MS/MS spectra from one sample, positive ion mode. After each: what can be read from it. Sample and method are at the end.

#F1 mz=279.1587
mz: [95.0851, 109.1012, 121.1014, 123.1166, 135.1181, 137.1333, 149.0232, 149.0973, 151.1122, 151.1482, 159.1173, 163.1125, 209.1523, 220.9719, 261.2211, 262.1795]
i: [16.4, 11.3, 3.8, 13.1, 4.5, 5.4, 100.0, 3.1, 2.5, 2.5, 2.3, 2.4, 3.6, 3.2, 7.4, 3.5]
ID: Likely formula C16H22O4 ([M+H]+, ion C16H23O4+). Class: Benzene and substituted derivatives. RT 3.8 min.
Fragment ions: m/z 149.0232 C8H5O3+; m/z 137.1333 C10H17+; m/z 123.1166 C9H15+; m/z 109.1012 C8H13+; m/z 95.0851 C7H11+
Ranked candidates for C16H22O4 [M+H]+: 30% Dibutyl phthalate, CCCCOC(=O)c1ccccc1C(=O)OCCCC; 7% Diisobutyl phthalate, CC(C)COC(=O)c1ccccc1C(=O)OCC(C)C; 5% MEHP, CCCCC(CC)COC(=O)c1ccccc1C(=O)O; 58% something else

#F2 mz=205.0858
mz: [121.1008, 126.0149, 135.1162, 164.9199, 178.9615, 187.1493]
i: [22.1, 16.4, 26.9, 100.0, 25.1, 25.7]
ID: Best ion formula, uncertain: C12H13O3+. A better scan would help confirm this. RT 3.9 min.

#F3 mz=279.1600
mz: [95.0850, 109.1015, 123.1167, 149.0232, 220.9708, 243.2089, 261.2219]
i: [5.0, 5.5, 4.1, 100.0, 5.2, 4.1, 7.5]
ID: Tentatively Dibutyl phthalate, CCCCOC(=O)c1ccccc1C(=O)OCCCC or a related isomer (C16H22O4, [M+H]+). Class: Benzene and substituted derivatives. RT 3.6 min.
Fragment ions: m/z 149.0232 C8H5O3+; m/z 123.1167 C9H15+; m/z 109.1015 C8H13+; m/z 95.0850 C7H11+
Ranked candidates for C16H22O4 [M+H]+: 51% Dibutyl phthalate, CCCCOC(=O)c1ccccc1C(=O)OCCCC; 7% Diisobutyl phthalate, CC(C)COC(=O)c1ccccc1C(=O)OCC(C)C; 5% MEHP, CCCCC(CC)COC(=O)c1ccccc1C(=O)O; 37% something else

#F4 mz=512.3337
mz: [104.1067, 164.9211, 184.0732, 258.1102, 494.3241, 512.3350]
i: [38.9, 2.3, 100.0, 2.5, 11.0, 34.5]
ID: Tentatively the lipid LPC 16:0;O (C24H50NO8P, [M+H]+). RT 3.8 min.
Fragment ions: m/z 512.3350 C24H51NO8P+ precursor; m/z 494.3241 C24H49NO7P+ (loss of H2O); m/z 184.0732 C5H15NO4P+; m/z 104.1067 C5H14NO+

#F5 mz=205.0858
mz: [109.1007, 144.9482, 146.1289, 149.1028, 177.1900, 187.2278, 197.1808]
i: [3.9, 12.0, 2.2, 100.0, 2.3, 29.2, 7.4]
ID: Best ion formula, uncertain: C12H13O3+. A better scan would help confirm this. Much of the strong signal is not assigned to this ion. RT 3.6 min.

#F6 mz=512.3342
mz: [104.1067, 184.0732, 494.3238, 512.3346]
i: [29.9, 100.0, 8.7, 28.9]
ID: Tentatively the lipid LPC 16:0;O (C24H50NO8P, [M+H]+). RT 3.6 min.
Fragment ions: m/z 512.3346 C24H51NO8P+ precursor; m/z 494.3238 C24H49NO7P+ (loss of H2O); m/z 184.0732 C5H15NO4P+; m/z 104.1067 C5H14NO+

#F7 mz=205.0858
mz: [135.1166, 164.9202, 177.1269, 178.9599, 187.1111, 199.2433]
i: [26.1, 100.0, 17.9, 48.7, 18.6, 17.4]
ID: Best ion formula, uncertain: C12H13O3+. A better scan would help confirm this. RT 3.6 min.

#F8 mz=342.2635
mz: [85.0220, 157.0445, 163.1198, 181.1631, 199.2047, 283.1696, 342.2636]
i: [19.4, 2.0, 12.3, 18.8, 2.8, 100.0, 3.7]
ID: Ion formula C19H36NO4+; adduct and structure open. A better scan would help confirm this. Much of the strong signal is not assigned to this ion. RT 3.7 min.

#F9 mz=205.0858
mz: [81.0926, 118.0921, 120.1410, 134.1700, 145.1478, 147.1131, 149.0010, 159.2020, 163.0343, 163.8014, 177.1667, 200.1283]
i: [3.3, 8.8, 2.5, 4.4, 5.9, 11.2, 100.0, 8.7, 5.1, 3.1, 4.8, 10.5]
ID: Ion formula C12H13O3+; adduct and structure open. A better scan would help confirm this. Much of the strong signal is not assigned to this ion. RT 3.9 min.

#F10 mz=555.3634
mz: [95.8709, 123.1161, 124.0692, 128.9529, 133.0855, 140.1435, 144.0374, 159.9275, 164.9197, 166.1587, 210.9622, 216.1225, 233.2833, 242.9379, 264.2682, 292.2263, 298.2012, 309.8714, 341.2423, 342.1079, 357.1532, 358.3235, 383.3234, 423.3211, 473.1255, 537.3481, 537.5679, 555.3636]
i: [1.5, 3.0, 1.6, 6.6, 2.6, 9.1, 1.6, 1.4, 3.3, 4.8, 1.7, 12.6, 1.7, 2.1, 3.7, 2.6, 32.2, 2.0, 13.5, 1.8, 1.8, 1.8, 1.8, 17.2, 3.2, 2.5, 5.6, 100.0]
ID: Neutral losses: C5H8O4 to 423.3211. By mass alone: 166.1587 C11H20N+, 140.1435 C9H18N+, 133.0855 C6H13O3+, 123.1161 C9H15+. Candidate ion formulas, none certain: C29H51N2O8+ (66% of fragment height). RT 3.6 min.

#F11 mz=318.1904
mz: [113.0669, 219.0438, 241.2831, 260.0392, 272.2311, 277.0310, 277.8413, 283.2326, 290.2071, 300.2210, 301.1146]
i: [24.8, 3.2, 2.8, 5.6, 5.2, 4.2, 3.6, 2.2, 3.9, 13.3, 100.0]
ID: Best ion formula, uncertain: C15H28NO6+. A better scan would help confirm this. Much of the strong signal is not assigned to this ion. RT 3.9 min.

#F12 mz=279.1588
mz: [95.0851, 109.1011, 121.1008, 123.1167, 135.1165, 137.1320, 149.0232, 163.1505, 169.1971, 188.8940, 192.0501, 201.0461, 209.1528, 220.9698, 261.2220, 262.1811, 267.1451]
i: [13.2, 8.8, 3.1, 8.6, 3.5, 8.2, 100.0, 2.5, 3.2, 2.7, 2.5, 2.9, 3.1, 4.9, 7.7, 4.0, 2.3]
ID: Likely formula C16H22O4 ([M+H]+, ion C16H23O4+). Class: Benzene and substituted derivatives. RT 3.4 min.
Fragment ions: m/z 149.0232 C8H5O3+; m/z 137.1320 C10H17+; m/z 123.1167 C9H15+; m/z 109.1011 C8H13+; m/z 95.0851 C7H11+
Ranked candidates for C16H22O4 [M+H]+: 30% Dibutyl phthalate, CCCCOC(=O)c1ccccc1C(=O)OCCCC; 7% Diisobutyl phthalate, CC(C)COC(=O)c1ccccc1C(=O)OCC(C)C; 5% MEHP, CCCCC(CC)COC(=O)c1ccccc1C(=O)O; 58% something else

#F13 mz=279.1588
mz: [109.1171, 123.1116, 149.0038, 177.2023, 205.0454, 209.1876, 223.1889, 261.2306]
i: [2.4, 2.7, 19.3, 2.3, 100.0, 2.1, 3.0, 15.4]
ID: Ion formula C16H23O4+; adduct and structure open. A better scan would help confirm this. Much of the strong signal is not assigned to this ion. RT 4.0 min.

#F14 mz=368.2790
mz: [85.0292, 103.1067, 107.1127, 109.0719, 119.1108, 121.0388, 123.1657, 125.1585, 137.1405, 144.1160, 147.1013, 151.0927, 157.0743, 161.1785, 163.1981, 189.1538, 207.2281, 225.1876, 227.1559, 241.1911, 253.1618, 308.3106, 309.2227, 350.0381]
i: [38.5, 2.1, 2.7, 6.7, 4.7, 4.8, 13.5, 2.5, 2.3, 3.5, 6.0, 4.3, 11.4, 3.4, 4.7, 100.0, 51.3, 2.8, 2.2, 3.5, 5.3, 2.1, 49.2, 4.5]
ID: Best ion formula, uncertain: C21H38NO4+. A better scan would help confirm this. Much of the strong signal is not assigned to this ion. RT 4.1 min.

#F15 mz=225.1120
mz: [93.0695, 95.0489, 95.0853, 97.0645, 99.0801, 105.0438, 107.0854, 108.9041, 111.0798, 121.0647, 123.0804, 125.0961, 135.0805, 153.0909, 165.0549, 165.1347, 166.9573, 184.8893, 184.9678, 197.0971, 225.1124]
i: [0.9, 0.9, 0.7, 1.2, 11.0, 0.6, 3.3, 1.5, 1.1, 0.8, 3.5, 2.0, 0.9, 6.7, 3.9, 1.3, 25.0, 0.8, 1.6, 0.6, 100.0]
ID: Likely formula C12H16O4 ([M+H]+, ion C12H17O4+). A better scan would help confirm this. RT 3.7 min.
Fragment ions: m/z 225.1124 C12H17O4+ precursor; m/z 165.0549 C9H9O3+ (loss of C3H8O); m/z 153.0909 C9H13O2+ (loss of C3H4O2); m/z 125.0961 C8H13O+; m/z 123.0804 C8H11O+; m/z 111.0798 C7H11O+; m/z 107.0854 C8H11+; m/z 99.0801 C6H11O+; m/z 97.0645 C6H9O+

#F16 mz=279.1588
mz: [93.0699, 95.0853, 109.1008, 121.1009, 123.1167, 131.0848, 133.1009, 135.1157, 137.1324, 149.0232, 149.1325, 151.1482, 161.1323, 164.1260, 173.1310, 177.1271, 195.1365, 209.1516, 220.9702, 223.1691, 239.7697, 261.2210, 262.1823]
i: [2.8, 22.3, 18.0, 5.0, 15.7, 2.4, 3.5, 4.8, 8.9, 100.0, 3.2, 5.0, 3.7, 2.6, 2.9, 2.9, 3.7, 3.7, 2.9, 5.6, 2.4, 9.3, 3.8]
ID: Likely formula C16H22O4 ([M+H]+, ion C16H23O4+). Class: Benzene and substituted derivatives. RT 4.0 min.
Fragment ions: m/z 223.1691 C14H23O2+ (loss of C2O2); m/z 151.1482 C11H19+; m/z 149.0232 C8H5O3+; m/z 137.1324 C10H17+; m/z 123.1167 C9H15+; m/z 121.1009 C9H13+; m/z 109.1008 C8H13+; m/z 95.0853 C7H11+
Ranked candidates for C16H22O4 [M+H]+: 30% Dibutyl phthalate, CCCCOC(=O)c1ccccc1C(=O)OCCCC; 10% Diisobutyl phthalate, CC(C)COC(=O)c1ccccc1C(=O)OCC(C)C; 4% MEHP, CCCCC(CC)COC(=O)c1ccccc1C(=O)O; 56% something else

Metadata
Species: Homo sapiens
Acquired on: LTQ Velos ETD
Preparation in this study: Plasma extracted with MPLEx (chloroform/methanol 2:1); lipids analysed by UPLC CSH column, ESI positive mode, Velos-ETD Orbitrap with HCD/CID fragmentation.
Sample metadata: material: blood plasma; clinical group: undiagnosed disease network participant (proband or relative); method: LC-MS/MS lipidomics, positive mode
Study: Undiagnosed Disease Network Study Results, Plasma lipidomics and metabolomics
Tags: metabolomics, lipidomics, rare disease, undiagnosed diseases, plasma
